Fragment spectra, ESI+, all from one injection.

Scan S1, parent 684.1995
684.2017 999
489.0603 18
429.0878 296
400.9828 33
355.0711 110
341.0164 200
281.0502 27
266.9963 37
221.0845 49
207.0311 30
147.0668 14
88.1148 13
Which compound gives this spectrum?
Likely siloxane background ion. Elutes at 479 s.

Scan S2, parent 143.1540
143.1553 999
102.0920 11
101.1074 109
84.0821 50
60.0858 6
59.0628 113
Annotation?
Likely formula C8H18N2 ([M+H]+, ion C8H19N2+). Elutes at 491 s.

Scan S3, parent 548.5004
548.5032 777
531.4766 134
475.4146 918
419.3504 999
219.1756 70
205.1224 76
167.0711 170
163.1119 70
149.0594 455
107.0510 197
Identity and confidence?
Fragments: 475.4146 C31H55O3+, 419.3504 C27H47O3+. [M+NH4]+ of C35H62O3; probably Irganox 1076, CCCCCCCCCCCCCCCCCCOC(=O)CCc1cc(C(C)(C)C)c(O)c(C(C)(C)C)c1 or a near isomer. Likely class: Fatty Acyls. Elutes at 494 s.
Candidates for C35H62O3 [M+NH4]+, with the chance of each: Irganox 1076, CCCCCCCCCCCCCCCCCCOC(=O)CCc1cc(C(C)(C)C)c(O)c(C(C)(C)C)c1 (0.39) | octadecyl 3-(2,3-ditert-butyl-4-hydroxyphenyl)propanoate, CCCCCCCCCCCCCCCCCCOC(=O)CCc1ccc(O)c(C(C)(C)C)c1C(C)(C)C (0.03) | something else (0.58)

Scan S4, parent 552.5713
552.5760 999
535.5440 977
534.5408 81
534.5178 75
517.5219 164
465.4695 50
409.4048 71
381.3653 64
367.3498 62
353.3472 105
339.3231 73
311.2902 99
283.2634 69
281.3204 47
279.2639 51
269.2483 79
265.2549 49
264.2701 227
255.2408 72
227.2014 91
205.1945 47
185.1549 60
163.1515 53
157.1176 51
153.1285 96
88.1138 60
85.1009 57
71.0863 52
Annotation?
Peaks explained: 535.5440 C36H71O2+, 264.2701 C18H34N+, 153.1285 C10H17O+. Best ion formula, uncertain: C36H74NO2+. Elutes at 497 s.

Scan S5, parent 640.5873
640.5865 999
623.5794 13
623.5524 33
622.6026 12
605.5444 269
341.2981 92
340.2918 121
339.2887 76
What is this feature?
Best ion formula, uncertain: C39H78NO5+. A better scan would help confirm this. Elutes at 478 s.

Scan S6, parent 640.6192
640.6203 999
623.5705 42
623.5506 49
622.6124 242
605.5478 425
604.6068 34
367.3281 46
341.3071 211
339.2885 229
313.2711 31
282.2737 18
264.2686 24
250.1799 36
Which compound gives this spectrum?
Fragment formulas: 622.6124 C40H80NO3+, 339.2885 C21H39O3+. The ion is C40H82NO4+. Likely class: Sphingolipids. Elutes at 495 s.

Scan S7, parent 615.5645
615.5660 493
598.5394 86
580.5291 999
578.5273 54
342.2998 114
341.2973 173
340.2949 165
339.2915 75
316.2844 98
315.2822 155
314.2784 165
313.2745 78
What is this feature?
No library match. Candidate ion formulas, none certain: C36H75N2O5+ (53% of fragment height). If right, neutral C36H71NO5, [M+NH4]+. Precursor loses H2O + NH3 to 580.5291. Elutes at 478 s.

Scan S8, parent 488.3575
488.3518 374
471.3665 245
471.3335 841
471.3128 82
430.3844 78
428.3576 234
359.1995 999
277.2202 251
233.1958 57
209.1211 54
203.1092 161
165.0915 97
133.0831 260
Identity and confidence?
Best ion formula, uncertain: C26H50NO7+. The call may need more than this one scan. Elutes at 491 s.

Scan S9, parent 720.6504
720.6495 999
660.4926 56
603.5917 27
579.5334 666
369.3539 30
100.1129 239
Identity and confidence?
Best ion formula, uncertain: C45H86NO5+. A better scan would help confirm this. Elutes at 485 s.
Candidates for C45H85NO5 [M+H]+, with the chance of each: CCCCCCCCC=CCCCCCCCC(=O)OCC(COCCN(CC)CC)OC(=O)CCCCCCCC=CCCCCCCCC (0.18) | something else (0.82)

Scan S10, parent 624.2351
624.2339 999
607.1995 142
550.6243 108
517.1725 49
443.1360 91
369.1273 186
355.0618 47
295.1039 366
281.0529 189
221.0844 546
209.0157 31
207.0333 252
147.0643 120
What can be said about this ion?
Likely siloxane background ion. Elutes at 491 s.

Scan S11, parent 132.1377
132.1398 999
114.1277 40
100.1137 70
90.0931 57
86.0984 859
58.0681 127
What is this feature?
Best ion formula, uncertain: C7H18NO+. A better scan would help confirm this. Elutes at 496 s.

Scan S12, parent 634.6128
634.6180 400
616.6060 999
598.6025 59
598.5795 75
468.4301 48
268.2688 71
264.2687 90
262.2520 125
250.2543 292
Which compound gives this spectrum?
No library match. Candidate ion formulas, none certain: C41H80NO3+ (45% of fragment height). If right, neutral C41H79NO3, [M+H]+. Under C41H80NO3+: fragments: 616.6060 C41H78NO2+, 264.2687 C18H34N+, 262.2520 C18H32N+, 250.2543 C17H32N+. Precursor loses H2O to 616.6060. Elutes at 494 s.

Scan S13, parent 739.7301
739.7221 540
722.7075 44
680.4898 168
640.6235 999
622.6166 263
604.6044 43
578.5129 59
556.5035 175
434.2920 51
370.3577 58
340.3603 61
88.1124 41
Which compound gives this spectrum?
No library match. Candidate ion formulas, none certain: C46H95N2O4+ (49% of fragment height). Elutes at 492 s.

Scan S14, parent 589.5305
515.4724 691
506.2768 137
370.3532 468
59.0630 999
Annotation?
The ion is C37H69N2O3+. Another ion of the same compound would help confirm this. Elutes at 494 s.

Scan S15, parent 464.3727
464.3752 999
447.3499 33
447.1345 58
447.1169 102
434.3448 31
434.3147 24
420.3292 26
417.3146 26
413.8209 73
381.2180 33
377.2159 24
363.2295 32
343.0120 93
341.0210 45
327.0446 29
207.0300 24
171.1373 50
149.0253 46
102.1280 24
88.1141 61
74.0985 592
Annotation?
Best ion formula, uncertain: C28H50NO4+. A better scan would help confirm this. Elutes at 489 s.

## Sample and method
Sample origin: Mus musculus
This injection: genotype: db/db; material: plasma; health: diabetic; enos background: +/+
Study: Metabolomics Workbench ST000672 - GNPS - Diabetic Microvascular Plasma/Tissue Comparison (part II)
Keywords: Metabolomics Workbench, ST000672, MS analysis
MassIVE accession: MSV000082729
